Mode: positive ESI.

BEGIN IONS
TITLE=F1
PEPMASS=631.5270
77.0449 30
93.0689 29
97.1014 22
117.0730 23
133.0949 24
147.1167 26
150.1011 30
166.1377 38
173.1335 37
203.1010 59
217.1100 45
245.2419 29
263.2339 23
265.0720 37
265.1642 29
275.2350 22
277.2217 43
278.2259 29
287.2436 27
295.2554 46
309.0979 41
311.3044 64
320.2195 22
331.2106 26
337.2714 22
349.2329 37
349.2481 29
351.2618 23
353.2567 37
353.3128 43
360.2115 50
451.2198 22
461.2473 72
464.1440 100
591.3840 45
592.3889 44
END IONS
No confident formula. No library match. Retention time: 6.7 min.

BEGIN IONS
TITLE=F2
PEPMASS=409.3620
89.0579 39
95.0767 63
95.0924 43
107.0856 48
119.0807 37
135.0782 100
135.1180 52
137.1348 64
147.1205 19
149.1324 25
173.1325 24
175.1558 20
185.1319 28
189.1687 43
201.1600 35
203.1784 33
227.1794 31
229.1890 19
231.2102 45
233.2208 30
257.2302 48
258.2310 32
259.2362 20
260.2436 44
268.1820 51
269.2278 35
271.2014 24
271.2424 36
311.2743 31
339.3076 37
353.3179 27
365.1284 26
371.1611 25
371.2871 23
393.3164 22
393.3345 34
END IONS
No confident formula. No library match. Retention time: 6.8 min.

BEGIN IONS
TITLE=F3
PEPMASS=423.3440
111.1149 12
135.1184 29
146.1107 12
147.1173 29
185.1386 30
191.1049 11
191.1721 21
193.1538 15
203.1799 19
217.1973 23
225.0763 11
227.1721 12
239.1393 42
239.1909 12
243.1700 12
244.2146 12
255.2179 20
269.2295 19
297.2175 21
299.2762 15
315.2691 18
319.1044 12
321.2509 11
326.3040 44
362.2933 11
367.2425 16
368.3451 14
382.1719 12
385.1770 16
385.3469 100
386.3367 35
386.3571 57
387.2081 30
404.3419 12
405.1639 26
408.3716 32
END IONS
No confident formula. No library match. Retention time: 6.8 min.

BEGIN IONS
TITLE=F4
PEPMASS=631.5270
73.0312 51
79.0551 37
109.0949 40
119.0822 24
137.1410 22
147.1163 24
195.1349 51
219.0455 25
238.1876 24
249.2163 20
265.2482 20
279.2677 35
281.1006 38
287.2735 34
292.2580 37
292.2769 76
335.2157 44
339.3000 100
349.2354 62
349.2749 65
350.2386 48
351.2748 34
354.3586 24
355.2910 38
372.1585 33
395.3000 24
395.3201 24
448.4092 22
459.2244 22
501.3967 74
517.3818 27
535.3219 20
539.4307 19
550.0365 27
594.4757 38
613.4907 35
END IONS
No confident formula. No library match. Retention time: 6.8 min.

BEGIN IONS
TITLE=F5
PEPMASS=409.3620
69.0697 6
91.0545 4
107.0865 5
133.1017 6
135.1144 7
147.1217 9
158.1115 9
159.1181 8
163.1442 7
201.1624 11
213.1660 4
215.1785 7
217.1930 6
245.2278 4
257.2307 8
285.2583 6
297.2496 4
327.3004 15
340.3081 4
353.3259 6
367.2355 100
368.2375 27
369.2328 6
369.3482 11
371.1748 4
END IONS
No confident formula. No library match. Retention time: 6.8 min.

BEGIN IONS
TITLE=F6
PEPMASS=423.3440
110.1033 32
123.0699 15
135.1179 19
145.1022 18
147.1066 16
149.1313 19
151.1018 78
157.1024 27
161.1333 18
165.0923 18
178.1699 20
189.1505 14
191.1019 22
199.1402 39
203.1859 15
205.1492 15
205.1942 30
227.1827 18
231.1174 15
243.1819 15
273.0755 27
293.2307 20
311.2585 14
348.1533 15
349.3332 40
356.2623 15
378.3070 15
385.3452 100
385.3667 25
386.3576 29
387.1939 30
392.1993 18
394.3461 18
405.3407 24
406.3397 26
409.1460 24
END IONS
No confident formula. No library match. Retention time: 6.8 min.

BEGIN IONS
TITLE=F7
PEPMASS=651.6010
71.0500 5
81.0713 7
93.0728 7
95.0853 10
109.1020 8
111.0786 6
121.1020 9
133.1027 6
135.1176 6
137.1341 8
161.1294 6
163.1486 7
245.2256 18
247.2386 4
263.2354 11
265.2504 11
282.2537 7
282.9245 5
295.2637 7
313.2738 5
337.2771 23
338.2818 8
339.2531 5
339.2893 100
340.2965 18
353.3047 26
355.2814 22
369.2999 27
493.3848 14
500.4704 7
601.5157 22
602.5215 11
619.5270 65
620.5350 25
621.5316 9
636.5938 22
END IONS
No confident formula. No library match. Retention time: 6.8 min.

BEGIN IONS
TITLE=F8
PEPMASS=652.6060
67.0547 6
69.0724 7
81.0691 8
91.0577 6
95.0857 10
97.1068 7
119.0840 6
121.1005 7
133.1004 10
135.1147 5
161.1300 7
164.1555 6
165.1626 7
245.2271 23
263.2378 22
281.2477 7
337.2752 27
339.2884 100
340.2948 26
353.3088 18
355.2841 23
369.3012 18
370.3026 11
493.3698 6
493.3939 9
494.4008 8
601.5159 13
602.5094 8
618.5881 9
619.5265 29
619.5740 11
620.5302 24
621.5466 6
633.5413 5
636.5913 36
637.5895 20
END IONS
No confident formula. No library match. Retention time: 6.8 min.

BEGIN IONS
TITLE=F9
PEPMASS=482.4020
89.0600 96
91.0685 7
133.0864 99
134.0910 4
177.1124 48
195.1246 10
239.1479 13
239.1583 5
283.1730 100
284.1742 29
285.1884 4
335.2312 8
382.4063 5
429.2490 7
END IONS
No confident formula. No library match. Retention time: 6.8 min.

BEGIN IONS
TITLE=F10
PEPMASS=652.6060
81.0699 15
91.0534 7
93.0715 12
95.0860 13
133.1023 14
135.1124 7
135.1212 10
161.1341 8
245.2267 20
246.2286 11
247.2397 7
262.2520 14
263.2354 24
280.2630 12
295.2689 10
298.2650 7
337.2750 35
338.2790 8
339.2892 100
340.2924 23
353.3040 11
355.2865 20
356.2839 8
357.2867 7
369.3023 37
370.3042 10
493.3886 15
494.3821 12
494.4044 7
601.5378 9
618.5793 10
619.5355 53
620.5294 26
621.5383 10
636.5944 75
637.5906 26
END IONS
No confident formula. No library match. Retention time: 6.8 min.

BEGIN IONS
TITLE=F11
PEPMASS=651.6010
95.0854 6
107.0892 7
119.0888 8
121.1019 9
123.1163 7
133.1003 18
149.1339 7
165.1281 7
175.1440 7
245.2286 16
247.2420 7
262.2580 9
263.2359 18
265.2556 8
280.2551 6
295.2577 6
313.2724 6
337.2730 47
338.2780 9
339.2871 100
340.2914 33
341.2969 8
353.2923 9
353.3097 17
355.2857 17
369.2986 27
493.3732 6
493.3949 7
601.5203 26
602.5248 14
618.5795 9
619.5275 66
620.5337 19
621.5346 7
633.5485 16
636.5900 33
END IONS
No confident formula. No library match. Retention time: 6.8 min.

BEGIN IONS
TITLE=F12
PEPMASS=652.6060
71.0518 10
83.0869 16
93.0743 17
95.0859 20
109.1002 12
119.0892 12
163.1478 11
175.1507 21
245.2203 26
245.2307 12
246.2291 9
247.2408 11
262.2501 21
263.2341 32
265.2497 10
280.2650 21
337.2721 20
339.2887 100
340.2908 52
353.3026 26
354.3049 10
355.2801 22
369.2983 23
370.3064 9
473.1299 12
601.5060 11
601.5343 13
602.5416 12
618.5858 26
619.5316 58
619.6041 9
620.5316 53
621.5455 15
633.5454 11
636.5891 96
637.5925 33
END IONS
No confident formula. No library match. Retention time: 6.8 min.

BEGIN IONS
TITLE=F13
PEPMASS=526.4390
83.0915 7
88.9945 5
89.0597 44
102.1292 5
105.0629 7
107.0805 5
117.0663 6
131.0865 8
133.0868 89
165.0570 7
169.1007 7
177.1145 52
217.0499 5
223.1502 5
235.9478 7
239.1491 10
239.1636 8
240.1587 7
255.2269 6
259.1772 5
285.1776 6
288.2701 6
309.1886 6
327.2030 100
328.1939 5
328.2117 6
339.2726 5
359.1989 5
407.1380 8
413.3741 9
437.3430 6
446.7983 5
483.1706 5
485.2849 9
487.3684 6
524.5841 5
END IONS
No confident formula. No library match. Retention time: 6.8 min.

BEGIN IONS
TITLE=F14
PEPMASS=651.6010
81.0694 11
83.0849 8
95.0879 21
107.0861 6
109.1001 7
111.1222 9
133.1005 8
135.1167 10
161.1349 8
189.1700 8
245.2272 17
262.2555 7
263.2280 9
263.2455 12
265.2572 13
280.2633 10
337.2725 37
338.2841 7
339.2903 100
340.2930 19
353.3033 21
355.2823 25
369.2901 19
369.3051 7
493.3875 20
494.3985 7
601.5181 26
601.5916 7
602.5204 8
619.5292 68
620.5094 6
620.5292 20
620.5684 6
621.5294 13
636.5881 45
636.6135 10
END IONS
No confident formula. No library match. Retention time: 6.9 min.

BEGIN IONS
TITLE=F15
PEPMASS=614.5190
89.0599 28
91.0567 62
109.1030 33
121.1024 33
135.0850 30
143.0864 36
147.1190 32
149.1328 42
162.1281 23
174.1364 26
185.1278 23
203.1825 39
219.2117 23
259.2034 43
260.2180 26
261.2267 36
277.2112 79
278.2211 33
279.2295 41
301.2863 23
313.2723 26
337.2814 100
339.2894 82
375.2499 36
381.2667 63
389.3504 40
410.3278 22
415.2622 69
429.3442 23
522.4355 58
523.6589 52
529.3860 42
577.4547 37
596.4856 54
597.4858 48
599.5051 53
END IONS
No confident formula. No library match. Retention time: 6.9 min.

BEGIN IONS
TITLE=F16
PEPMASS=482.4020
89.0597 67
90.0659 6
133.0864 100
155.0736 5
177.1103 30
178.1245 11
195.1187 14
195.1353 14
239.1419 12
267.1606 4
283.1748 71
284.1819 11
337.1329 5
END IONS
No confident formula. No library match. Retention time: 6.9 min.

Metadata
Instrument: Xevo TQ MS
Run details: run type: blank
Title: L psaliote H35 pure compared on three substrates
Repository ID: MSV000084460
